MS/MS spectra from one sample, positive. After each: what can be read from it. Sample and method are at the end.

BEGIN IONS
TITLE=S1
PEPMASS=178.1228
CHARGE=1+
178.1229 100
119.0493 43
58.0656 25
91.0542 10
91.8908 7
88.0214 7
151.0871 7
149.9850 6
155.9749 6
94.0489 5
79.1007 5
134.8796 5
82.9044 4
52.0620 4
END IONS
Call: The ion is C11H16NO+. This scan alone may not settle the call. RT = 2.4 min.
Possible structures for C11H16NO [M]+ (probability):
- (2-formylphenyl)methyl-trimethylazanium, C[N+](C)(C)Cc1ccccc1C=O (0.30)
- (3-formylphenyl)methyl-trimethylazanium, C[N+](C)(C)Cc1cccc(C=O)c1 (0.25)
- trimethyl(phenacyl)azanium, C[N+](C)(C)CC(=O)c1ccccc1 (0.09)
- (4-formylphenyl)methyl-trimethylazanium, C[N+](C)(C)Cc1ccc(C=O)cc1 (0.07)
- something else (0.29)
Assigned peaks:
- m/z 178.1229 C11H16NO+ precursor
- m/z 119.0493 C8H7O+
- m/z 91.0542 C7H7+
- m/z 58.0656 C3H8N+

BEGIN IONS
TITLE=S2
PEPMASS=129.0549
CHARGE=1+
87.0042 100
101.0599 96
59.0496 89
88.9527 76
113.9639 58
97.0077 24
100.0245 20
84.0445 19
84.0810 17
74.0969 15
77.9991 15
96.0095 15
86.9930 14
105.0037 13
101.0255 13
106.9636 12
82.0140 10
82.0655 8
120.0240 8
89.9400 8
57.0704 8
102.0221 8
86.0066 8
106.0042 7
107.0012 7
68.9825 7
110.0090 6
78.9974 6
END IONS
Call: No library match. No formula scored well. Mass differences fit CO to 101.0599. By mass alone: 101.0599 C5H9O2+, 84.0445 C4H6NO+, 59.0496 C3H7O+, 57.0704 C4H9+. Possible markers: 84.0445 (glutamate or glutamine fragment). RT = 2.8 min

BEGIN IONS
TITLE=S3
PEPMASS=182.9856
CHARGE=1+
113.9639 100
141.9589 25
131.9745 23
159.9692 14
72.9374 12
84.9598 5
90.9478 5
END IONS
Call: Likely inorganic or metal-containing ion. RT = 2.5 min

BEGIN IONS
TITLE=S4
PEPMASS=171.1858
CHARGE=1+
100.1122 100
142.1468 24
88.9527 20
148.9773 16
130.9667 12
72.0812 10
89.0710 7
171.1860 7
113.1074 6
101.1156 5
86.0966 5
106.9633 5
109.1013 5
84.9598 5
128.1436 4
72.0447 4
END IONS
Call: Ion C10H23N2+, likely [M+H]+ of C10H22N2; structure open. RT = 2.7 min.
Assigned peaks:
- m/z 171.1860 C10H23N2+ precursor
- m/z 128.1436 C8H18N+
- m/z 113.1074 C6H13N2+
- m/z 100.1122 C6H14N+
- m/z 86.0966 C5H12N+
- m/z 72.0812 C4H10N+

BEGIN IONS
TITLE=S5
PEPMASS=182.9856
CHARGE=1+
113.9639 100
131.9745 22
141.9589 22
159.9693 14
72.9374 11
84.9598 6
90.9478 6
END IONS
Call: Likely inorganic or metal-containing ion. RT = 2.8 min

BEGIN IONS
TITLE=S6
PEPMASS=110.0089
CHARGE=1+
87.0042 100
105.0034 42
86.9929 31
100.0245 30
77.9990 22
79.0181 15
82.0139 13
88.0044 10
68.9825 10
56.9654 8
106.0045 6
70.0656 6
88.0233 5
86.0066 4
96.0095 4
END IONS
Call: Probably not a sample metabolite as such: magnesium adduct ion, MgC3H4NO2+. RT = 2.7 min

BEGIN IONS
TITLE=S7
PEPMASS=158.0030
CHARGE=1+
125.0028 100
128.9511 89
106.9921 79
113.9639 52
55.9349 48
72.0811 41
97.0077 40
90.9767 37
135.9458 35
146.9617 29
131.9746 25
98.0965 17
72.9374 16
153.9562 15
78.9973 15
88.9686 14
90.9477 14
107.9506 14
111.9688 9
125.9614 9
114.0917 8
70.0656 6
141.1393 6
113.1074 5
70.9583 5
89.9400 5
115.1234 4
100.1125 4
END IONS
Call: Likely inorganic or metal-containing ion. This scan alone may not settle the call. RT = 2.7 min

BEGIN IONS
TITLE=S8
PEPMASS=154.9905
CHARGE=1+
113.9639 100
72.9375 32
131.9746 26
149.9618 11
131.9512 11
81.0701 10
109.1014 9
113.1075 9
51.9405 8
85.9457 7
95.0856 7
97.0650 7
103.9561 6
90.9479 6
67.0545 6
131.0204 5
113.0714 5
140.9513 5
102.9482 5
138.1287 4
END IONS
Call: Likely inorganic or metal-containing ion. RT = 2.6 min

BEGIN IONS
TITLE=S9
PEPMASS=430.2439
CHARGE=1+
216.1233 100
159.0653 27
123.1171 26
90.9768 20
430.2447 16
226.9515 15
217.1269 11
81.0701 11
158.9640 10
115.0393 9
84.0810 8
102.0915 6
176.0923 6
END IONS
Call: Likely COC(=O)CCC(=O)OCCN1C(C)(C)CC(OC(=O)CCC(=O)OC)CC1(C)C (C21H35NO8, [M+H]+). Likely class: Carboxylic acids and derivatives. RT = 2.9 min.
Possible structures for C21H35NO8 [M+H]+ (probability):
- COC(=O)CCC(=O)OCCN1C(C)(C)CC(OC(=O)CCC(=O)OC)CC1(C)C (0.76)
- something else (0.24)
Assigned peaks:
- m/z 430.2447 C21H36NO8+ precursor
- m/z 216.1233 C10H18NO4+
- m/z 176.0923 C7H14NO4+
- m/z 159.0653 C7H11O4+ from *CCOC(=O)CCC(=O)OC
- m/z 123.1171 C9H15+
- m/z 115.0393 C5H7O3+ from *C(=O)CCC(=O)OC
- m/z 102.0915 C5H12NO+
- m/z 84.0810 C5H10N+ tetrahydropyridinium (piperidine type)
- m/z 81.0701 C6H9+

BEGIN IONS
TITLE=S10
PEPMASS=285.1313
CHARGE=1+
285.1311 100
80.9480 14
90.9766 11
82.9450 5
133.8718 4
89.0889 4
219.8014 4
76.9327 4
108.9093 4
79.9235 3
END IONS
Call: Tentative composition C12H22NaO6+. This ion alone may not settle the call. RT = 2.9 min

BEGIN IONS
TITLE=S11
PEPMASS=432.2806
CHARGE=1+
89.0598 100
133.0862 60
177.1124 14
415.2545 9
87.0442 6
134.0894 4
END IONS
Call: Likely Nonaethylene glycol, OCCOCCOCCOCCOCCOCCOCCOCCOCCO (C18H38O10, [M+NH4]+). Likely class: Organooxygen compounds. RT = 2.5 min.
Possible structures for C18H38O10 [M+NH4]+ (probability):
- Nonaethylene glycol, OCCOCCOCCOCCOCCOCCOCCOCCOCCO (0.88)
- something else (0.12)
Assigned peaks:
- m/z 415.2545 C18H39O10+
- m/z 177.1124 C8H17O4+ from *CCOCCOCCOCCO
- m/z 133.0862 C6H13O3+ from *CCOCCOCCO
- m/z 89.0598 C4H9O2+ from *CCOCCO
- m/z 87.0442 C4H7O2+

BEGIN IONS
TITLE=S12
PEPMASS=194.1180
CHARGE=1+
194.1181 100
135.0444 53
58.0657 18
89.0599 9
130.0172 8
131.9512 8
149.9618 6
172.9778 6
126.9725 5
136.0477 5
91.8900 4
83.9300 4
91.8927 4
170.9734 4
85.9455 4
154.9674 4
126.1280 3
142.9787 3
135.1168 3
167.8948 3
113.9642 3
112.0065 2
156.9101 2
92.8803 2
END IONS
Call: Tentative composition C11H16NO2+. RT = 2.6 min.
Possible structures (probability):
- (3-carboxyphenyl)methyl-trimethylazanium, C[N+](C)(C)Cc1cccc(C(=O)O)c1 as [M]+ (0.34)
- (4-carboxyphenyl)methyl-trimethylazanium, C[N+](C)(C)Cc1ccc(C(=O)O)cc1 as [M]+ (0.12)
- 1,3-Benzodioxolylbutanamine, CCC(N)Cc1ccc2c(c1)OCO2 as [M+H]+ (0.05)
- something else (0.49)
Assigned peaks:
- m/z 194.1181 C11H16NO2+ precursor
- m/z 135.1168 C10H15+
- m/z 135.0444 C8H7O2+
- m/z 58.0657 C3H8N+

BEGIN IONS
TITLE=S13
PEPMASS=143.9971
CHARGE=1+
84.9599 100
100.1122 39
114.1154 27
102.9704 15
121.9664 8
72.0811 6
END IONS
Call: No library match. No formula scored well. RT = 2.6 min

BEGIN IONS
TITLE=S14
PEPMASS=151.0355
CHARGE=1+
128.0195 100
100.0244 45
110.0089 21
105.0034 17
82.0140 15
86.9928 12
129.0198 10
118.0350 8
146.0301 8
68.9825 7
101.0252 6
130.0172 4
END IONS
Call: Probably not a sample metabolite as such: magnesium adduct ion, MgC5H7N2O2+. RT = 2.5 min

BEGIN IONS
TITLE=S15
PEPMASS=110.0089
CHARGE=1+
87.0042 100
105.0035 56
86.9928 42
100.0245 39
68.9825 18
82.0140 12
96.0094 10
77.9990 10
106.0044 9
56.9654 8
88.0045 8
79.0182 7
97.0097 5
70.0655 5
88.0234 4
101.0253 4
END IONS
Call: Probably not a sample metabolite as such: magnesium adduct ion, MgC3H4NO2+. RT = 2.4 min

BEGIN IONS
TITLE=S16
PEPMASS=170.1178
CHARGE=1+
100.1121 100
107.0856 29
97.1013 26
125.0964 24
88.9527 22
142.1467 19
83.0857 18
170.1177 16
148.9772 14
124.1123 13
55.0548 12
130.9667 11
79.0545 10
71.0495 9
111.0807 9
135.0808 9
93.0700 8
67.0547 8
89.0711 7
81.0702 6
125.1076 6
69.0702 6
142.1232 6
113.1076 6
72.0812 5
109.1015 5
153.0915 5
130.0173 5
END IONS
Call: Ion C9H16NO2+, likely [M+H]+ of C9H15NO2; structure open. RT = 2.5 min.
Assigned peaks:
- m/z 170.1177 C9H16NO2+ precursor
- m/z 153.0915 C9H13O2+
- m/z 142.1232 C8H16NO+
- m/z 135.0808 C9H11O+
- m/z 125.0964 C8H13O+
- m/z 124.1123 C8H14N+
- m/z 111.0807 C7H11O+
- m/z 109.1015 C8H13+
- m/z 107.0856 C8H11+
- m/z 100.1121 C6H14N+
- m/z 97.1013 C7H13+
- m/z 93.0700 C7H9+
- m/z 83.0857 C6H11+
- m/z 81.0702 C6H9+
- m/z 79.0545 C6H7+
- m/z 72.0812 C4H10N+
- m/z 71.0495 C4H7O+
- m/z 69.0702 C5H9+
- m/z 67.0547 C5H7+
- m/z 55.0548 C4H7+

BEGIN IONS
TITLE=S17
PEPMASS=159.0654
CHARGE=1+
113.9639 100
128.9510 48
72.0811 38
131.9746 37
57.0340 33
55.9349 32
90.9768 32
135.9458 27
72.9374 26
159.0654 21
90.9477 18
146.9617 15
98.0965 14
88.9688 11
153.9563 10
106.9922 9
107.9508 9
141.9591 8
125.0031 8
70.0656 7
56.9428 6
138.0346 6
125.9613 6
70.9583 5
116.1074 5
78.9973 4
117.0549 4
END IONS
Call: The ion is C7H11O4+. This scan alone may not settle the call. Some main peaks are unassigned, so the spectrum may be mixed. RT = 2.9 min

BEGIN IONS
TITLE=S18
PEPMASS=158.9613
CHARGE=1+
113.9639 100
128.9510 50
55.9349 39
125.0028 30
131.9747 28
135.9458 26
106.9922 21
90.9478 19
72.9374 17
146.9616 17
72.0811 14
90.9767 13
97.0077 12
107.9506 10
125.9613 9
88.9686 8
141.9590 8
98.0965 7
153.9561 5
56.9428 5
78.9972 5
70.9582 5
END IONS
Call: Likely inorganic or metal-containing ion. RT = 2.4 min

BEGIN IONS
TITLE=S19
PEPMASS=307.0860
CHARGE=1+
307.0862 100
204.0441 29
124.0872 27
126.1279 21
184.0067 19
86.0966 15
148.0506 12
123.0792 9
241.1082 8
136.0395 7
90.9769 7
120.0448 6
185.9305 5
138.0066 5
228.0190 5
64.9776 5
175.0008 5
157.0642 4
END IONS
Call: [M+H]+ of C13H14N4O3S; best candidate, uncertain: Cc1cc(C)nc(NS(=O)(=O)c2ccc(NC=O)cc2)n1. Likely class: Benzene and substituted derivatives. RT = 2.4 min.
Possible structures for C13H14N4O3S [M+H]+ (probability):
- Cc1cc(C)nc(NS(=O)(=O)c2ccc(NC=O)cc2)n1 (0.67)
- something else (0.33)
Assigned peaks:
- m/z 307.0862 C13H15N4O3S+ precursor
- m/z 241.1082 C13H13N4O+
- m/z 204.0441 C6H10N3O3S+
- m/z 184.0067 C7H6NO3S+
- m/z 157.0642 C11H9O+
- m/z 148.0506 C7H6N3O+
- m/z 136.0395 C7H6NO2+
- m/z 124.0872 C6H10N3+
- m/z 123.0792 C6H9N3+•
- m/z 120.0448 C7H6NO+

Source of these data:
MS platform: Q Exactive
Sample: run type: blank
Dataset: U19 T1000 Serum Untargeted Metabolomics
Keywords: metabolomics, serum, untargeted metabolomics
